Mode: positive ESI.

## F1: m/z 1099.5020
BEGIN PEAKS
[95.0495, 234] (C6H7O+)
[113.0594, 375] (C6H9O2+)
[127.0757, 999] (C7H11O2+)
[131.0708, 253] (C6H11O3+ from *C1CC(O)C(O)C(C)O1)
[145.0869, 158] (C7H13O3+ from *C1CC(C)(O)C(O)C(C)O1)
[257.0797, 200] (C15H13O4+)
[327.0863, 179] (C18H15O6+)
[359.1125, 741] (C19H19O7+)
[360.1195, 160]
[421.1501, 395] (C21H25O9+)
[489.1758, 123]
[551.2097, 426]
[552.2140, 122]
[565.2288, 284]
END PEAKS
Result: [M+H]+ of C53H78O24, probably COC(C(=O)C(O)C(C)O)C1Cc2cc3cc(OC4CC(OC5CC(O)C(O)C(C)O5)C(OC)C(C)O4)c(C)c(O)c3c(O)c2C(=O)C1OC1CC(OC2CC(OC3CC(C)(O)C(O)C(C)O3)C(O)C(C)O2)C(O)C(C)O1. (p = 0.80). Elutes at 2.8 min.
Possible structures for C53H78O24 [M+H]+ (probability): COC(C(=O)C(O)C(C)O)C1Cc2cc3cc(OC4CC(OC5CC(O)C(O)C(C)O5)C(OC)C(C)O4)c(C)c(O)c3c(O)c2C(=O)C1OC1CC(OC2CC(OC3CC(C)(O)C(O)C(C)O3)C(O)C(C)O2)C(O)C(C)O1, p=0.80; COC(C(=O)C(O)C(C)O)C1Cc2cc3cc(OC4CC(OC5CC(O)C(OC)C(C)O5)C(O)C(C)O4)c(C)c(O)c3c(O)c2C(=O)C1OC1CC(OC2CC(OC3CC(C)(O)C(O)C(C)O3)C(O)C(C)O2)C(O)C(C)O1, p=0.08; not listed, p=0.12

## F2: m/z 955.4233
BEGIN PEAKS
[95.0491, 400] (C6H7O+)
[101.0593, 335] (C5H9O2+)
[113.0579, 817] (C6H9O2+)
[127.0737, 809] (C7H11O2+)
[131.0703, 256] (C6H11O3+)
[257.0819, 342] (C15H13O4+)
[258.0773, 216]
[311.0995, 297] (C11H19O10+)
[313.1145, 315] (C11H21O10+)
[359.1141, 999] (C19H19O7+)
[385.1285, 200] (C21H21O7+)
[421.1479, 379]
[489.1685, 360]
[551.2156, 780]
END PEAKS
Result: Ion formula probably C46H67O21+. (p = 0.66). Elutes at 2.9 min.
Possible structures for C46H66O21 [M+H]+ (probability): 3A-deolivosyl-mithramycin, COC(C(=O)C(O)C(C)O)C1Cc2cc3cc(OC4CC(O)C(O)C(C)O4)c(C)c(O)c3c(O)c2C(=O)C1OC1CC(OC2CC(OC3CC(C)(O)C(O)C(C)O3)C(O)C(C)O2)C(O)C(C)O1, p=0.34; Deoliosyl-3C-mycarosyl-mithramycin, COC(C(=O)C(O)C(C)O)C1Cc2cc3cc(OC4CC(OC5CC(O)C(O)C(C)O5)C(O)C(C)O4)c(C)c(O)c3c(O)c2C(=O)C1OC1CC(OC2CC(C)(O)C(O)C(C)O2)C(O)C(C)O1, p=0.20; COC(C(=O)C(O)C(C)O)C1Cc2cc3cc(OC4CC(O)C(O)C(C)O4)c(C)c(O)c3c(O)c2C(=O)C1OC1CC(OC2CC(O)C(OC3CC(C)(O)C(O)C(C)O3)C(C)O2)C(O)C(C)O1, p=0.09; not listed, p=0.37

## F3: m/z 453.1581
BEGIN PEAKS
[128.0637, 64]
[137.0610, 68] (C8H9O2+)
[143.0861, 77] (C11H11+)
[147.0422, 69] (C9H7O2+)
[147.0788, 174] (C10H11O+)
[161.0946, 166] (C11H13O+)
[171.0807, 296] (C12H11O+)
[189.0911, 999] (C12H13O2+)
[190.0952, 128]
[247.0791, 65] (C10H15O7+)
[345.1133, 138] (C22H17O4+)
[351.1238, 105] (C21H19O5+)
[393.1354, 171] (C23H21O6+)
[394.1382, 76]
END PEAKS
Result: Ion formula probably C25H25O8+. (p = 0.78). Elutes at 2.9 min.

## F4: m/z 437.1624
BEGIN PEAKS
[145.0625, 75]
[145.1038, 74]
[155.0858, 419] (C12H11+)
[156.0918, 81]
[158.0721, 293]
[159.0831, 126]
[161.0561, 69]
[173.0971, 999] (C12H13O+)
[265.0750, 121]
[285.0906, 97] (C20H13O2+)
[299.1054, 76] (C21H15O2+)
[329.1130, 153]
[377.1397, 406] (C23H21O5+)
[437.1676, 103]
END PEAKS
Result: Ion formula probably C25H25O7+. (p = 0.64). Elutes at 3.0 min.

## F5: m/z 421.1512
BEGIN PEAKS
[124.0367, 257]
[195.0809, 228] (C14H11O+)
[227.0688, 781] (C14H11O3+)
[228.0708, 263]
[229.0886, 471] (C14H13O3+)
[239.0773, 191] (C8H15O8+)
[255.0660, 999] (C15H11O4+)
[256.0704, 249]
[257.0796, 659] (C15H13O4+)
[259.0745, 219] (C18H11O2+)
[267.0693, 229] (C9H15O9+)
[273.0768, 850] (C15H13O5+)
[297.0675, 301]
[327.0840, 225] (C18H15O6+)
END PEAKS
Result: Ion formula probably C21H25O9+. (p = 0.52). Elutes at 3.0 min.

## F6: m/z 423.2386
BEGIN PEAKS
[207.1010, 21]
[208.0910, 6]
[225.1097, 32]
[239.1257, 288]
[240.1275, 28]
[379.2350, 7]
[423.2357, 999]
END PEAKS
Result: Tentatively Bonactin, CCC(O)CC1CCC(C(C)C(=O)OC(C)CC2CCC(C(C)C(=O)O)O2)O1 (C21H36O7, [M+Na]+). (p = 0.61). Elutes at 3.2 min.
Possible structures for C21H36O7 [M+Na]+ (probability): Bonactin, CCC(O)CC1CCC(C(C)C(=O)OC(C)CC2CCC(C(C)C(=O)O)O2)O1, p=0.61; homononactyl nonactate, CCC(CC1CCC(C(C)C(=O)O)O1)OC(=O)C(C)C1CCC(CC(C)O)O1, p=0.12; Feigrisolide C, CCC(O)CC1CCC(O)C(C)C(=O)OC(C)CC2CCC(O2)C(C)C(=O)O1, p=0.05; COC(=O)C(C)C1CCC(CC(C)OC(=O)C(C)C2CCC(CC(C)O)O2)O1 (in silico), p=0.03; not listed, p=0.19

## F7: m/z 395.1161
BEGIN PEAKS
[131.0485, 999] (C9H7O+)
[161.0551, 202]
[203.0826, 212]
[215.0882, 168]
[231.0792, 766] (C17H11O+)
[232.0853, 223]
[247.0770, 349] (C17H11O2+)
[259.0723, 465] (C18H11O2+)
[260.0813, 221]
[274.0593, 179]
[275.0608, 212]
[286.0570, 162]
[287.0707, 729] (C19H11O3+)
[335.0902, 283] (C20H15O5+)
END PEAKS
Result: [M+H-H2O]+ of C22H20O8, probably Austocystin D, CC(C)(O)CCc1ccc(O)c2c(=O)c3c(O)c4c(cc3oc12)OC1OC=CC41O. A better scan would help confirm this. (p = 0.82). Elutes at 3.3 min.
Possible structures for C22H20O8 [M+H-H2O]+ (probability): Austocystin D, CC(C)(O)CCc1ccc(O)c2c(=O)c3c(O)c4c(cc3oc12)OC1OC=CC41O, p=0.82; not listed, p=0.18

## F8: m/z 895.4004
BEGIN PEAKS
[83.0484, 194]
[109.0656, 737] (C7H9O+)
[113.0583, 373]
[127.0836, 172]
[197.1153, 137]
[215.1289, 999] (C11H19O4+)
[239.0710, 128] (C15H11O3+)
[257.0804, 558]
[309.0780, 409]
[327.0822, 187]
[341.0985, 125]
[359.1125, 440]
[403.1402, 165]
[421.1460, 227]
END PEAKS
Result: Ion formula probably C46H64NaO16+. This ion alone may not settle the call. (p = 0.50). Elutes at 3.3 min.

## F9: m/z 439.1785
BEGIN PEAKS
[119.0475, 98] (C8H7O+)
[120.0582, 47]
[121.0672, 52]
[133.0644, 244] (C9H9O+)
[157.1007, 128] (C12H13+)
[175.1116, 999] (C12H15O+)
[176.1140, 80]
[219.0784, 49] (C16H11O+)
[247.0782, 67] (C17H11O2+)
[275.0703, 62] (C18H11O3+)
[307.0974, 58] (C19H15O4+)
[323.0860, 35]
[331.1334, 59] (C22H19O3+)
[379.1504, 48] (C23H23O5+)
END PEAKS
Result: Tentatively 2-O-methylbutyrolactone I, COC(=O)C1(Cc2ccc(O)c(CC=C(C)C)c2)OC(=O)C(OC)=C1c1ccc(O)cc1 (C25H26O7, [M+H]+). (p = 0.66). Elutes at 3.5 min.
Possible structures for C25H26O7 [M+H]+ (probability): 2-O-methylbutyrolactone I, COC(=O)C1(Cc2ccc(O)c(CC=C(C)C)c2)OC(=O)C(OC)=C1c1ccc(O)cc1, p=0.66; butyrolactone VII, CCOC(=O)C1(Cc2ccc(O)c(CC=C(C)C)c2)OC(=O)C(O)=C1c1ccc(O)cc1, p=0.03; not listed, p=0.31

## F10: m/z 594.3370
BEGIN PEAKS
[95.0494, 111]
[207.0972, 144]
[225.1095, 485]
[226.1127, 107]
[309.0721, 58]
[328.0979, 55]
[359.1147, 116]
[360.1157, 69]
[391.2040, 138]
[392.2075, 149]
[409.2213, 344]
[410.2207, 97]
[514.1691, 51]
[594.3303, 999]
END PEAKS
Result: C30H50NaO10+; most likely C30H50O10 as [M+Na]+. No structure assigned. What was isolated is the M+1 isotope of that ion. (p = 0.75). Elutes at 3.6 min.

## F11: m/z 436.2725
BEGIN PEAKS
[122.1046, 40]
[135.0483, 42]
[136.0496, 143]
[144.0549, 36]
[151.0747, 999] (C9H11O2+)
[155.0851, 38]
[157.0636, 40]
[165.0982, 55]
[171.1195, 54]
[173.0712, 51]
[217.1232, 47] (C14H17O2+)
[309.1511, 36]
[340.1668, 66]
[355.1882, 174] (C22H27O4+)
END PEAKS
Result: Tentatively COCC(Cc1ccc(OC)c(OC)c1)C(COC)Cc1ccc(OC)c(OC)c1 (C24H34O6, [M+NH4]+). (p = 0.58). Elutes at 3.7 min.
Possible structures for C24H34O6 [M+NH4]+ (probability): COCC(Cc1ccc(OC)c(OC)c1)C(COC)Cc1ccc(OC)c(OC)c1, p=0.58; COc1ccc(CC(CO)C(Cc2ccc(OC)c(OC)c2)C(C)(C)O)cc1OC, p=0.04; not listed, p=0.38

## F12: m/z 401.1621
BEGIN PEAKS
[119.0496, 157] (C8H7O+)
[119.0869, 56] (C9H11+)
[131.0461, 106]
[135.0468, 272]
[147.0443, 327] (C9H7O2+)
[148.0437, 61]
[149.0239, 999] (C8H5O3+)
[150.0333, 71]
[177.0531, 579] (C10H9O3+)
[187.0789, 94]
[189.0327, 63]
[337.1094, 63] (C20H17O5+)
[369.1334, 165] (C21H21O6+)
[370.1269, 90]
END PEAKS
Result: C22H25O7+; most likely C22H24O7 as [M+H]+. No structure assigned. (p = 0.75). Elutes at 3.7 min.
Possible structures for C22H24O7 [M+H]+ (probability): COCC(Cc1ccc2c(c1)OCO2)C(COC)C(=O)c1ccc2c(c1)OCO2, p=0.11; Urinaligran, COCC1C(c2ccc3c(c2)OCO3)OC(c2ccc3c(c2)OCO3)C1COC, p=0.08; not listed, p=0.81

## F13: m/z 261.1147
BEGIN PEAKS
[115.0556, 513] (C9H7+)
[128.0620, 999]
[142.0767, 236]
[156.0585, 297]
[158.0730, 521]
[169.0641, 195] (C12H9O+)
[173.0959, 244] (C12H13O+)
[185.0596, 190] (C12H9O2+)
[201.0892, 437] (C13H13O2+)
[214.0607, 259]
[215.0705, 272] (C13H11O3+)
[217.0866, 245] (C13H13O3+)
[229.0907, 308]
[231.1017, 479] (C14H15O3+)
END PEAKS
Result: Ion formula probably C15H17O4+. (p = 0.62). Elutes at 3.8 min.

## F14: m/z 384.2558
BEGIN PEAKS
[84.0814, 100] (C5H10N+)
[95.0490, 57] (C6H7O+)
[95.0861, 48] (C7H11+)
[96.0448, 349] (C5H6NO+)
[108.0476, 40]
[133.0699, 37]
[134.0366, 40]
[134.0618, 58] (C8H8NO+)
[138.0912, 498] (C8H12NO+)
[149.0509, 44]
[189.0848, 52]
[206.1184, 999] (C12H16NO2+)
[207.1211, 196]
[384.2585, 42]
END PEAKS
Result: Ion formula probably C24H34NO3+. (p = 0.59). Elutes at 4.0 min.
Possible structures for C24H35NO4 [M+H-H2O]+ (probability): Aspochalasin D, CC1=CC2C=C(C)C(C)C3C(CC(C)C)N=C(O)C23C(=O)C=CC(O)C(O)CC1, p=0.10; not listed, p=0.90

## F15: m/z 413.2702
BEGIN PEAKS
[97.0635, 580]
[189.0156, 469] (C8H6NaO4+)
[301.1395, 999] (C16H22NaO4+)
END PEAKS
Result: Ion formula probably C24H38NaO4+. (p = 0.59). Elutes at 5.2 min.
Possible structures for C24H38O4 [M+Na]+ (probability): Dioctyl Phthalate, CCCCCCCCOC(=O)c1ccccc1C(=O)OCCCCCCCC, p=0.30; Diisooctyl phthalate, CC(C)CCCCCOC(=O)c1ccccc1C(=O)OCCCCCC(C)C, p=0.08; not listed, p=0.62

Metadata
Instrument: Maxis II HD Bruker q-TOF
Run type: standard
Data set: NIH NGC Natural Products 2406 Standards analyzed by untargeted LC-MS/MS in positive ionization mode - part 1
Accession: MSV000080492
